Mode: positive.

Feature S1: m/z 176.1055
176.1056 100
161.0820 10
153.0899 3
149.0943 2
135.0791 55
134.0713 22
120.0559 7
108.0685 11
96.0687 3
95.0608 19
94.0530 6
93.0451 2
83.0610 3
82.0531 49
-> By mass alone: 134.0713 C7H8N3+, 120.0559 C6H6N3+. Formula: undetermined. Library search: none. Retention time: 655 s.

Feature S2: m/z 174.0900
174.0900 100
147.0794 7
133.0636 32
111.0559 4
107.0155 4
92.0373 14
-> Precursor loses HCN to 147.0794. Formula: undetermined. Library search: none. Retention time: 571 s.

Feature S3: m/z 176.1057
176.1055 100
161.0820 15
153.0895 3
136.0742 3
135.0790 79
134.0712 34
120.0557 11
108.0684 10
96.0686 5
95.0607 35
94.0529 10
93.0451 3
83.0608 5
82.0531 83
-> By mass alone: 134.0712 C7H8N3+, 120.0557 C6H6N3+. Formula: undetermined. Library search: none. Retention time: 604 s.

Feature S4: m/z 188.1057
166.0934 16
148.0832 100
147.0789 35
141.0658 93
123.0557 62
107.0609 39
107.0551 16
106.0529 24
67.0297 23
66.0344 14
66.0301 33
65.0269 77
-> By mass alone: 66.0344 C4H4N+. Formula: undetermined. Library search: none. Retention time: 620 s.

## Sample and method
Source: Homo sapiens
Instrument: Q Exactive
Clinical group: rheumatoid arthritis
Time: visit T1
Treatment: anti-inflammatory diet
Extract: methanol-water (1:1)
Material: feces
Method: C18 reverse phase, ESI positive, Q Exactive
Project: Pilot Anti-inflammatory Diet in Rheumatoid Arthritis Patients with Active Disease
